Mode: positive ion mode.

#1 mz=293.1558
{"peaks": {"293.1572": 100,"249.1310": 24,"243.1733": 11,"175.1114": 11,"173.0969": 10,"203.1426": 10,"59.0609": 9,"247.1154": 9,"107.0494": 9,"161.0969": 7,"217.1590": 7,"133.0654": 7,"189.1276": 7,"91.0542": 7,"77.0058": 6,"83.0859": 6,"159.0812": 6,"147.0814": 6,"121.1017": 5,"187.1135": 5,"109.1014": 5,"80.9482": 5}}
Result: Precursor loses C2H6O to 247.1154. By mass alone: 121.1017 C9H13+, 109.1014 C8H13+, 91.0542 C7H7+, 83.0859 C6H11+, 59.0609 C2H7N2+. Commonly read as 91.0542 (benzyl or tropylium), though other structures fit. Candidate ion formulas, none certain: C17H25O2S+, score 0.41. RT 3.4 min.

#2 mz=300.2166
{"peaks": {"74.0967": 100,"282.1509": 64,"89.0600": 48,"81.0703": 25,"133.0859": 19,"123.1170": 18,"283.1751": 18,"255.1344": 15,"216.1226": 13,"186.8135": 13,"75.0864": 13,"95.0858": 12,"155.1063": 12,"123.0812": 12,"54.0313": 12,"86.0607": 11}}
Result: Composition C16H30NO4+; not identified further. This scan alone may not settle the call. RT 3.4 min.
Fragment ions: 216.1226: C10H18NO4+ loss of C6H12 | 155.1063: C9H15O2+ | 123.1170: C9H15+ | 123.0812: C8H11O+ | 95.0858: C7H11+ | 81.0703: C6H9+

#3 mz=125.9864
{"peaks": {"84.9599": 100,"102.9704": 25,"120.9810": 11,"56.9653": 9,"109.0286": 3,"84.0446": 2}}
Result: Reads as calcium adduct ion (CaC3H4NO2+). RT 3.4 min.

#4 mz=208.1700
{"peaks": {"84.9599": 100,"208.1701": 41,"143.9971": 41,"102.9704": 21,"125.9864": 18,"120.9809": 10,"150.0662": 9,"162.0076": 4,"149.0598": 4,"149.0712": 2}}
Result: Ion formula probably C13H22NO+. This ion alone may not settle the call. Some main peaks are unassigned, so the spectrum may be mixed. RT 3.4 min.

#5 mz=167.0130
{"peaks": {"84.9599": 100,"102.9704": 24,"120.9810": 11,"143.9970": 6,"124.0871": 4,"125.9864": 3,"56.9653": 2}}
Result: Reads as inorganic or metal-containing ion. RT 3.4 min.

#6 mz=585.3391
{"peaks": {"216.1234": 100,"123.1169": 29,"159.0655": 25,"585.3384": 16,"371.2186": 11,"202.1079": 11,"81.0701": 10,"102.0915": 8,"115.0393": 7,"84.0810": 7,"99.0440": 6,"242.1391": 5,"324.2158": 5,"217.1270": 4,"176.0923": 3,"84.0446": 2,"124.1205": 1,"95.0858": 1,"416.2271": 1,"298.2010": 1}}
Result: Ion formula probably C29H49N2O10+. RT 3.5 min.
Fragment ions: 585.3384: precursor | 371.2186: C18H31N2O6+ | 324.2158: C18H30NO4+ | 242.1391: C12H20NO4+ | 216.1234: C10H18NO4+ | 202.1079: C9H16NO4+ | 159.0655: C7H11O4+ | 123.1169: C9H15+ | 115.0393: C5H7O3+ | 102.0915: C5H12NO+ | 99.0440: C5H7O2+ | 84.0810: C5H10N+ | 81.0701: C6H9+

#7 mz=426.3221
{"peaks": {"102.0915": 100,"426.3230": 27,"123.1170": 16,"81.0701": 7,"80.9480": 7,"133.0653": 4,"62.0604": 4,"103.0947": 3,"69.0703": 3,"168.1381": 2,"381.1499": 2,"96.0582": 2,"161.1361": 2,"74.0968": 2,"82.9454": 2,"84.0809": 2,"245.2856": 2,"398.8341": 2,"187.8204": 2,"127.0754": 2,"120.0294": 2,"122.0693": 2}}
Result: Ion C24H44NO5+, likely [M+H]+ of C24H43NO5; structure open. RT 3.5 min.
Fragment ions: 426.3230: precursor | 123.1170: C9H15+ | 102.0915: C5H12NO+ | 81.0701: C6H9+

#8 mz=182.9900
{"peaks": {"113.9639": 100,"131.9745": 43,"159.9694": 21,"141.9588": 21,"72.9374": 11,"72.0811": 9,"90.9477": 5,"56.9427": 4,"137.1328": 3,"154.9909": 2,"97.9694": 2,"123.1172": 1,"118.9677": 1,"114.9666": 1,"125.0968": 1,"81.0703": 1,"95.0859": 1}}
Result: Reads as inorganic or metal-containing ion. RT 3.5 min.

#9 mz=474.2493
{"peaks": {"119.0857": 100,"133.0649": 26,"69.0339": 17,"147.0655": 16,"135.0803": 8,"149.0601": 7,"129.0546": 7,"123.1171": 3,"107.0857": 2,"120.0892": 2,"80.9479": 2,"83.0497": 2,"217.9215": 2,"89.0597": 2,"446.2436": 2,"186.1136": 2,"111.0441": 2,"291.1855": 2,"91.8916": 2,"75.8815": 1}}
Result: By mass alone: 119.0857 C9H11+, 69.0339 C4H5O+. Candidate ion formulas, none certain: C26H36NO7+, score 0.46. RT 3.5 min.

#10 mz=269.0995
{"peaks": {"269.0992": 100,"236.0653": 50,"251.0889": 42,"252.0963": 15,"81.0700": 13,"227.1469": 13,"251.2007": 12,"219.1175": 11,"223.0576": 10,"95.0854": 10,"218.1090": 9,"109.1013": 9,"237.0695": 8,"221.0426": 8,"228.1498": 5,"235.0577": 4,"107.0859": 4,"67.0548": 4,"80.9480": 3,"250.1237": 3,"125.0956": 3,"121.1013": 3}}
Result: Ion formula probably C17H17OS+. This spectrum alone may not be enough to confirm it. RT 3.5 min.
Fragment ions: 269.0992: precursor | 252.0963: C17H16S+• | 251.0889: C17H15S+ loss of H2O | 236.0653: C16H12S+• | 235.0577: C16H11S+ loss of CH6O | 223.0576: C15H11S+ loss of C2H6O | 221.0426: C15H9S+ loss of C2H8O | 219.1175: C17H15+ loss of H2OS | 218.1090: C17H14+• | 121.1013: C9H13+ | 107.0859: C8H11+ | 95.0854: C7H11+ | 81.0700: C6H9+ | 67.0548: C5H7+
Ranked candidates for C17H16OS [M+H]+: 2,4-Diethyl-thioxanthen-9-one, CCc1cc(CC)c2sc3ccccc3c(=O)c2c1 (26%) | something else (74%)

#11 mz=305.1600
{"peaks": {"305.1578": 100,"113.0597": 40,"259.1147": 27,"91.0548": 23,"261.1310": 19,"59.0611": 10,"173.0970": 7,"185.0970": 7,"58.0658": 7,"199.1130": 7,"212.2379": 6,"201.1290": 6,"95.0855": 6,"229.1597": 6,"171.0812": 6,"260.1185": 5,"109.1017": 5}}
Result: Ion C14H25O7+, likely [M+H]+ of C14H24O7; structure open. This scan alone may not settle the call. RT 3.5 min.
Fragment ions: 305.1578: precursor | 185.0970: C13H13O+ | 173.0970: C12H13O+ | 171.0812: C12H11O+ | 113.0597: C6H9O2+ | 109.1017: C8H13+ | 95.0855: C7H11+ | 91.0548: C7H7+

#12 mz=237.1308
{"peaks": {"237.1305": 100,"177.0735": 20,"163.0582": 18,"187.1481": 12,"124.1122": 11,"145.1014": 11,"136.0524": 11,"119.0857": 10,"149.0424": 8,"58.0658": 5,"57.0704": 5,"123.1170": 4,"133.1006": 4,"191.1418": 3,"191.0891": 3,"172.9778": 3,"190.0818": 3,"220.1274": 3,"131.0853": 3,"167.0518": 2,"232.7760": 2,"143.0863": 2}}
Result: Ion formula probably C14H21OS+. RT 3.5 min.
Fragment ions: 237.1305: precursor | 220.1274: C14H20S+• | 191.0891: C12H15S+ loss of C2H6O | 190.0818: C12H14S+• | 187.1481: C14H19+ loss of H2OS | 177.0735: C11H13S+ loss of C3H8O | 167.0518: C9H11OS+ loss of C5H10 | 163.0582: C10H11S+ loss of C4H10O | 149.0424: C9H9S+ loss of C5H12O | 145.1014: C11H13+ loss of C3H8OS | 143.0863: C11H11+ loss of C3H10OS | 133.1006: C10H13+ | 131.0853: C10H11+ | 123.1170: C9H15+ | 119.0857: C9H11+ | 57.0704: C4H9+

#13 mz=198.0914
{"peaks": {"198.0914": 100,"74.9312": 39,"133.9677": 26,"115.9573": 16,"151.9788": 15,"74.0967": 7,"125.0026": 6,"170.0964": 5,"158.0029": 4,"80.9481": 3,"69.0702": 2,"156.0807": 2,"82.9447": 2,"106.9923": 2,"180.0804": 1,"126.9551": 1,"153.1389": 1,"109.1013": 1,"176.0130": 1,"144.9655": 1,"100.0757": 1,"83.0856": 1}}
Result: Reads as calcium adduct ion (CaC7H16N3O+). RT 3.5 min.

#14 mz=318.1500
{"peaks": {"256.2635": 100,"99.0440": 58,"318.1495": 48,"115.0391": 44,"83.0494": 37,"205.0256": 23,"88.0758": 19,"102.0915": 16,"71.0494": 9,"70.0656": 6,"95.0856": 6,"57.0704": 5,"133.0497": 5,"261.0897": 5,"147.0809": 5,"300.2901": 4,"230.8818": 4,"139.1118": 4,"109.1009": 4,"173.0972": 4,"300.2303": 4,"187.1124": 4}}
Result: By mass alone: 115.0391 C5H7O3+, 95.0856 C7H11+, 88.0758 C4H10NO+, 70.0656 C4H8N+, 57.0704 C4H9+. RT 3.5 min.

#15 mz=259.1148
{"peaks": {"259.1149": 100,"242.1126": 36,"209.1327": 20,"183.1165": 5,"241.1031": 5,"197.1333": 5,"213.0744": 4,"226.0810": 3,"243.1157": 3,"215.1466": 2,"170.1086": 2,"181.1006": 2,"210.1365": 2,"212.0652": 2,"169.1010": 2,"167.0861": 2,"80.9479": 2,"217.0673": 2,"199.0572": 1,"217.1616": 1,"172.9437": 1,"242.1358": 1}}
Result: Ion formula probably C16H19OS+. RT 3.5 min.
Fragment ions: 259.1149: precursor | 242.1126: C16H18S+• | 217.0673: C13H13OS+ loss of C3H6 | 213.0744: C14H13S+ loss of C2H6O | 209.1327: C16H17+ loss of H2OS | 199.0572: C13H11S+ loss of C3H8O | 197.1333: C15H17+ loss of CH2OS | 183.1165: C14H15+ loss of C2H4OS | 181.1006: C14H13+ loss of C2H6OS | 169.1010: C13H13+ loss of C3H6OS | 167.0861: C13H11+ loss of C3H8OS
Ranked candidates for C16H18OS [M+H]+: O=S1Cc2cc3c(c(C4=CCCC4)c2C1)CCC3 (12%) | 1,9,9-trimethyl-1,2-dihydrothioxanthene 10-oxide, CC1CC=CC2=C1C(C)(C)c1ccccc1S2=O (6%) | 2-methylsulfinyl-4-phenyl-1-propan-2-ylbenzene, CC(C)c1ccc(-c2ccccc2)cc1S(C)=O (3%) | something else (79%)

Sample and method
Source given for the study: environmental samples
Instrument: Q Exactive
Preparation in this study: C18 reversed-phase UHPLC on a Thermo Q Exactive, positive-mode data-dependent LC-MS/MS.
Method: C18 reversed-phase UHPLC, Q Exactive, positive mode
Study: EMP 500 Metabolomics
MassIVE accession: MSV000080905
